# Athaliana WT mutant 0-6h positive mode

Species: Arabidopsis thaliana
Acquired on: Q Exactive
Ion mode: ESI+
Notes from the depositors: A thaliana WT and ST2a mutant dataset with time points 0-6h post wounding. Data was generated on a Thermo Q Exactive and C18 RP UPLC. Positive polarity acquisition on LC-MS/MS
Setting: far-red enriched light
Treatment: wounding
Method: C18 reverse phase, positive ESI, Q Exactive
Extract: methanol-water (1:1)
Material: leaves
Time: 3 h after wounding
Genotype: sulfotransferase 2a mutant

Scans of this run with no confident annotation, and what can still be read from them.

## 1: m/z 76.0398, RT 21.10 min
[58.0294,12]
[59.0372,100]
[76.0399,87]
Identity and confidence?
Ion formula probably C2H6NO2+. Estimated probability 0.67.
Fragment ions: 58.0294 C2H4NO+ loss of H2O; 76.0399 C2H6NO2+ precursor
Candidates for C2H5NO2 [M+H]+, with the chance of each: N,N-dihydroxyethenamine, C=CN(O)O (0.11); Glycine, NCC(=O)O (0.08); Nitroethane, CC[N+](=O)[O-] (0.06); 2-hydroxyacetamide, NC(=O)CO (0.05); Acetohydroxamic acid, CC(=O)NO (0.04); not listed (0.66)

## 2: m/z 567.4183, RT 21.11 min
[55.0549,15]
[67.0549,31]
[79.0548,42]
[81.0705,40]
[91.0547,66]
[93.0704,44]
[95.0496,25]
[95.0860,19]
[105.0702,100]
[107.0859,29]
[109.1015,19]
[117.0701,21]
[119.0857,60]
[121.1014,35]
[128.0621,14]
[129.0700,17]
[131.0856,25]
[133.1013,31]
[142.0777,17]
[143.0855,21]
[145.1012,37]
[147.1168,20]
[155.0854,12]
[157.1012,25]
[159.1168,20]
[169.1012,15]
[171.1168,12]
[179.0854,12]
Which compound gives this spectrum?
Ion formula probably C40H55O2+. Class: Prenol lipids. Estimated probability 0.81.
Fragment ions: 55.0549 C4H7+; 67.0549 C5H7+; 79.0548 C6H7+; 81.0705 C6H9+; 91.0547 C7H7+; 93.0704 C7H9+; 95.0496 C6H7O+; 95.0860 C7H11+; 105.0702 C8H9+; 107.0859 C8H11+; 109.1015 C8H13+; 117.0701 C9H9+; 119.0857 C9H11+; 121.1014 C9H13+; 128.0621 C10H8+•; 129.0700 C10H9+; 131.0856 C10H11+; 133.1013 C10H13+; 142.0777 C11H10+•; 143.0855 C11H11+; 145.1012 C11H13+; 147.1168 C11H15+; 155.0854 C12H11+; 157.1012 C12H13+; 159.1168 C12H15+; 169.1012 C13H13+; 171.1168 C13H15+; 179.0854 C14H11+

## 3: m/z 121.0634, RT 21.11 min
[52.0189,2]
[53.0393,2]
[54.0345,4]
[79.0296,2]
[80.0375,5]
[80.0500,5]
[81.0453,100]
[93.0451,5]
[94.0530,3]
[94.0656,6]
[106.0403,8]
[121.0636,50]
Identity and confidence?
By mass alone: 106.0403 C5H4N3+, 81.0453 C4H5N2+.

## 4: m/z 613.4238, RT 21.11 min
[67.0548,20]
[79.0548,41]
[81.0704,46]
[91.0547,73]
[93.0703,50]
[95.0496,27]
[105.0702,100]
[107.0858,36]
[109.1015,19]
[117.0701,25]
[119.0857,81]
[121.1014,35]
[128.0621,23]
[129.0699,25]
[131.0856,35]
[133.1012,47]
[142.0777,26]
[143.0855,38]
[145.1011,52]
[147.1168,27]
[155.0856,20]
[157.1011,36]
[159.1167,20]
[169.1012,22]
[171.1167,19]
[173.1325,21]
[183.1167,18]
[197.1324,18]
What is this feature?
Ion formula probably C41H57O4+. Estimated probability 0.72.
Fragment ions: 67.0548 C5H7+; 79.0548 C6H7+; 81.0704 C6H9+; 91.0547 C7H7+; 93.0703 C7H9+; 95.0496 C6H7O+; 105.0702 C8H9+; 107.0858 C8H11+; 109.1015 C8H13+; 117.0701 C9H9+; 119.0857 C9H11+; 121.1014 C9H13+; 128.0621 C10H8+•; 129.0699 C10H9+; 131.0856 C10H11+; 133.1012 C10H13+; 142.0777 C11H10+•; 143.0855 C11H11+; 145.1011 C11H13+; 147.1168 C11H15+; 155.0856 C12H11+; 157.1011 C12H13+; 159.1167 C12H15+; 169.1012 C13H13+; 171.1167 C13H15+; 173.1325 C13H17+; 183.1167 C14H15+; 197.1324 C15H17+

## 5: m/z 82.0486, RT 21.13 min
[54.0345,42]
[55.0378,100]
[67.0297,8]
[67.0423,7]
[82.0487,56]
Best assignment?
Precursor loses HCN to 55.0378.

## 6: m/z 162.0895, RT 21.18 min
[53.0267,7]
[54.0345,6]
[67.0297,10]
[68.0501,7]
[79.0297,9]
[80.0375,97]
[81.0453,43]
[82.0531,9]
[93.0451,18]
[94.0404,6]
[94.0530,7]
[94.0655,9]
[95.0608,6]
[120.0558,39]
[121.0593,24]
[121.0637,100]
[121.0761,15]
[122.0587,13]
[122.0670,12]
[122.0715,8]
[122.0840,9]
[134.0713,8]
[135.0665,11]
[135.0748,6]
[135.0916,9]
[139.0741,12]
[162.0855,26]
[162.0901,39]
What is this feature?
By mass alone: 134.0713 C7H8N3+, 122.0715 C6H8N3+, 121.0761 C7H9N2+, 120.0558 C6H6N3+, 95.0608 C5H7N2+, 94.0655 C6H8N+, 94.0404 C4H4N3+, 93.0451 C5H5N2+, 68.0501 C4H6N+, 54.0345 C3H4N+.

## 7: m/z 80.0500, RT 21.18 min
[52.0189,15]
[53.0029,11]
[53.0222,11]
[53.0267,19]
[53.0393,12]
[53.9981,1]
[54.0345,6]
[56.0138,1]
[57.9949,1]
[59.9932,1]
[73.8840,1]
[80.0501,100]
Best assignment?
Precursor loses HCN to 53.0393, C2H4 to 52.0189. By mass alone: 54.0345 C3H4N+, 53.0393 C4H5+, 52.0189 C3H2N+.

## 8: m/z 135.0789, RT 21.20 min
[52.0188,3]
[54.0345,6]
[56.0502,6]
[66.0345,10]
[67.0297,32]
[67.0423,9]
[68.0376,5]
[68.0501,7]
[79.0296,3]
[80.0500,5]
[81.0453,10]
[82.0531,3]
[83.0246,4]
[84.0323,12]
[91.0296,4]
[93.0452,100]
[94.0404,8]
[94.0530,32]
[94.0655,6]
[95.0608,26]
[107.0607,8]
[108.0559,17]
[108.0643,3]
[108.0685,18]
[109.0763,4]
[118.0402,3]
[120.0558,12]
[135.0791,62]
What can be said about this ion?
Precursor loses HCN to 108.0685. By mass alone: 120.0558 C6H6N3+, 108.0559 C5H6N3+, 107.0607 C6H7N2+, 95.0608 C5H7N2+, 94.0655 C6H8N+, 94.0404 C4H4N3+, 93.0452 C5H5N2+, 81.0453 C4H5N2+, 68.0501 C4H6N+, 67.0297 C3H3N2+, 66.0345 C4H4N+, 56.0502 C3H6N+.

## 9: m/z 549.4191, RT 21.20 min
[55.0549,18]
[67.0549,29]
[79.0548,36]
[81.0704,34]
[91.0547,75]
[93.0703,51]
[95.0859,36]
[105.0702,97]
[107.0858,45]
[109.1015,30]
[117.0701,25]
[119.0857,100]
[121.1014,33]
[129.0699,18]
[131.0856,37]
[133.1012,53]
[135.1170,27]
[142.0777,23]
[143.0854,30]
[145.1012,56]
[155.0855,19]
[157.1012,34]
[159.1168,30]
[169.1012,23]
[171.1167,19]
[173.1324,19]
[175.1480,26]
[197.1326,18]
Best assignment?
By mass alone: 173.1324 C13H17+, 171.1167 C13H15+, 169.1012 C13H13+, 159.1168 C12H15+, 157.1012 C12H13+, 155.0855 C12H11+, 145.1012 C11H13+, 143.0854 C11H11+, 135.1170 C10H15+, 133.1012 C10H13+, 131.0856 C10H11+, 129.0699 C10H9+, 121.1014 C9H13+, 119.0857 C9H11+, 117.0701 C9H9+, 109.1015 C8H13+, 107.0858 C8H11+, 105.0702 C8H9+, 95.0859 C7H11+, 93.0703 C7H9+, 91.0547 C7H7+, 81.0704 C6H9+, 79.0548 C6H7+, 67.0549 C5H7+, 55.0549 C4H7+. Commonly read as 91.0547 (benzyl or tropylium), though other structures fit. Ranked ion formulas (unconfirmed): C39H53N2+, score 0.47.

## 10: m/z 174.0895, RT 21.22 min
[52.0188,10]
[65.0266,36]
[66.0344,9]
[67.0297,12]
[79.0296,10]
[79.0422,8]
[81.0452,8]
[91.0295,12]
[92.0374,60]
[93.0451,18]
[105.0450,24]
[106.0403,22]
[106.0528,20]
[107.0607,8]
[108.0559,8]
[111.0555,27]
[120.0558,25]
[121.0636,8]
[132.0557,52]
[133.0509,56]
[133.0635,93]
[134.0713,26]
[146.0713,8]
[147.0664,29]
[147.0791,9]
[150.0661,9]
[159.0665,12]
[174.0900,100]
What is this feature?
By mass alone: 146.0713 C8H8N3+, 134.0713 C7H8N3+, 132.0557 C7H6N3+, 120.0558 C6H6N3+, 111.0555 C5H7N2O+, 108.0559 C5H6N3+, 107.0607 C6H7N2+, 106.0403 C5H4N3+, 105.0450 C6H5N2+, 81.0452 C4H5N2+, 67.0297 C3H3N2+, 66.0344 C4H4N+, 52.0188 C3H2N+.

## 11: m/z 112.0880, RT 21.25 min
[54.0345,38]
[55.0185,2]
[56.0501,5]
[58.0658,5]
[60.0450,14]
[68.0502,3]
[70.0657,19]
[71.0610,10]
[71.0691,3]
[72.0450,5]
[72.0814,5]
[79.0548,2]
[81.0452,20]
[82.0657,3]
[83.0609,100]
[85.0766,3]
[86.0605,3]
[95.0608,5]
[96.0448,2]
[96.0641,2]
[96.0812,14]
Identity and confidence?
Likely formula C5H9N3 ([M+H]+, ion C5H10N3+). Estimated probability 0.76.
Fragment ions: 54.0345 C3H4N+ loss of C2H6N2; 56.0501 C3H6N+ loss of C2H4N2; 58.0658 C3H8N+ loss of C2H2N2; 70.0657 C4H8N+ loss of CH2N2; 71.0610 C3H7N2+ loss of C2H3N; 72.0814 C4H10N+ loss of CN2; 81.0452 C4H5N2+ loss of CH5N; 83.0609 C4H7N2+ loss of CH3N; 95.0608 C5H7N2+ loss of NH3
Candidates for C5H9N3 [M+H]+, with the chance of each: Betazole, NCCc1ccn[nH]1 (0.21); N-methyl-1,2-dihydropyrimidin-6-amine, CNC1=CC=NCN1 (0.03); not listed (0.76)

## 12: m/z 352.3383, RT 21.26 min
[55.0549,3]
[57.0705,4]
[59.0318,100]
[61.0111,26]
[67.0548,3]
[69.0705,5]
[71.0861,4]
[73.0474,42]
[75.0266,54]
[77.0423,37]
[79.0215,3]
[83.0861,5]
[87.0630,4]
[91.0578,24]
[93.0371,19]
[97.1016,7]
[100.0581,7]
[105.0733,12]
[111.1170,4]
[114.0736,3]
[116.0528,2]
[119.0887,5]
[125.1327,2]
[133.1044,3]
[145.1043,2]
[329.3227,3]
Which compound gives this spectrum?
By mass alone: 97.1016 C7H13+, 69.0705 C5H9+.

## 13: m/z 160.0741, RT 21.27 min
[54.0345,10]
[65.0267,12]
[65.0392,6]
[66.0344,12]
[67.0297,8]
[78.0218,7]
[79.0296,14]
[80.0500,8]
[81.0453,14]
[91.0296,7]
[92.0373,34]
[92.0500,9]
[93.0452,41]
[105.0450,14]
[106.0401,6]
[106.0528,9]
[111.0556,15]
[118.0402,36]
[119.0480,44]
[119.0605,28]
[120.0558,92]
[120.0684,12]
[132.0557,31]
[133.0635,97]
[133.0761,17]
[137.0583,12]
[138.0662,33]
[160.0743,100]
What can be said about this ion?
Precursor loses HCN to 133.0635. By mass alone: 132.0557 C7H6N3+, 120.0558 C6H6N3+, 119.0605 C7H7N2+, 118.0402 C6H4N3+, 106.0401 C5H4N3+, 105.0450 C6H5N2+, 93.0452 C5H5N2+, 92.0500 C6H6N+, 91.0296 C5H3N2+, 81.0453 C4H5N2+, 80.0500 C5H6N+, 67.0297 C3H3N2+, 66.0344 C4H4N+, 65.0392 C5H5+, 54.0345 C3H4N+.

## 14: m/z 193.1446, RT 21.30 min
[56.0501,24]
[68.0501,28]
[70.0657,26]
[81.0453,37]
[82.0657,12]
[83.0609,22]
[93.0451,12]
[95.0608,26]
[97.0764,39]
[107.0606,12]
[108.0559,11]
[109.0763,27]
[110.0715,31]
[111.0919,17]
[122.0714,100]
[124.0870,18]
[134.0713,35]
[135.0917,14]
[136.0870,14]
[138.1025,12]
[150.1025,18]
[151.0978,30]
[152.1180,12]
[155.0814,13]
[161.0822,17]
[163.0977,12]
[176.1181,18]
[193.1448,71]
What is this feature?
Ion formula probably C10H17N4+. The call may need more than this one scan. Estimated probability 0.63.
Fragment ions: 56.0501 C3H6N+; 68.0501 C4H6N+; 70.0657 C4H8N+; 81.0453 C4H5N2+; 82.0657 C5H8N+; 83.0609 C4H7N2+; 93.0451 C5H5N2+; 95.0608 C5H7N2+ loss of C5H10N2; 97.0764 C5H9N2+ loss of C5H8N2; 107.0606 C6H7N2+ loss of C4H10N2; 108.0559 C5H6N3+ loss of C5H11N; 109.0763 C6H9N2+ loss of C4H8N2; 110.0715 C5H8N3+ loss of C5H9N; 111.0919 C6H11N2+ loss of C4H6N2; 122.0714 C6H8N3+ loss of C4H9N; 124.0870 C6H10N3+ loss of C4H7N; 134.0713 C7H8N3+ loss of C3H9N; 135.0917 C8H11N2+ loss of C2H6N2; 136.0870 C7H10N3+ loss of C3H7N; 138.1025 C7H12N3+ loss of C3H5N; 150.1025 C8H12N3+ loss of C2H5N; 151.0978 C7H11N4+ loss of C3H6; 152.1180 C8H14N3+ loss of C2H3N; 163.0977 C8H11N4+ loss of C2H6; 176.1181 C10H14N3+ loss of NH3; 193.1448 C10H17N4+ precursor

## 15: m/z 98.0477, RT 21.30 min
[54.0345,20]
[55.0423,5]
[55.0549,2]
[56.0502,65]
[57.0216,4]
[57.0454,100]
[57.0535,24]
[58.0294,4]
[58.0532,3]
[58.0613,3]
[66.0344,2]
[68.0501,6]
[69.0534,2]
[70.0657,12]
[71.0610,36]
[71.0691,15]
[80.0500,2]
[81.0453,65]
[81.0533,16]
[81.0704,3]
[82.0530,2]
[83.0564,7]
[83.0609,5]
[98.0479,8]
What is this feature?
By mass alone: 81.0453 C4H5N2+, 68.0501 C4H6N+, 57.0454 C2H5N2+, 56.0502 C3H6N+, 54.0345 C3H4N+.

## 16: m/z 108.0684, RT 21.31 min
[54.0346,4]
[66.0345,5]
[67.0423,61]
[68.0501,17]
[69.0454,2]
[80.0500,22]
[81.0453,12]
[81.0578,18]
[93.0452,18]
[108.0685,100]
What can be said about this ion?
Precursor loses HCN to 81.0578. By mass alone: 93.0452 C5H5N2+, 81.0453 C4H5N2+, 80.0500 C5H6N+, 68.0501 C4H6N+, 66.0345 C4H4N+, 54.0346 C3H4N+.

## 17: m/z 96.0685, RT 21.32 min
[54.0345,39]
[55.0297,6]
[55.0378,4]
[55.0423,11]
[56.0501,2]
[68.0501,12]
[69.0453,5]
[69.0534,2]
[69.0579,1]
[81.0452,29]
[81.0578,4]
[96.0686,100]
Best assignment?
By mass alone: 81.0452 C4H5N2+, 69.0453 C3H5N2+, 68.0501 C4H6N+, 55.0297 C2H3N2+, 54.0345 C3H4N+.

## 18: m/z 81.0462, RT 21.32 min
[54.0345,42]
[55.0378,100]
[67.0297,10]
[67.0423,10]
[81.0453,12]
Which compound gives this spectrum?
Likely formula C4H4N2 ([M+H]+, ion C4H5N2+). Some main peaks are unassigned, so the spectrum may be mixed.

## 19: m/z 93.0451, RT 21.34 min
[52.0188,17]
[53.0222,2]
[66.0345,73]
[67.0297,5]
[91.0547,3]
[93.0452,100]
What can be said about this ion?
Likely formula C5H4N2 ([M+H]+, ion C5H5N2+). Estimated probability 0.85.
Fragment ions: 52.0188 C3H2N+ loss of C2H3N; 66.0345 C4H4N+ loss of HCN; 67.0297 C3H3N2+ loss of C2H2; 93.0452 C5H5N2+ precursor
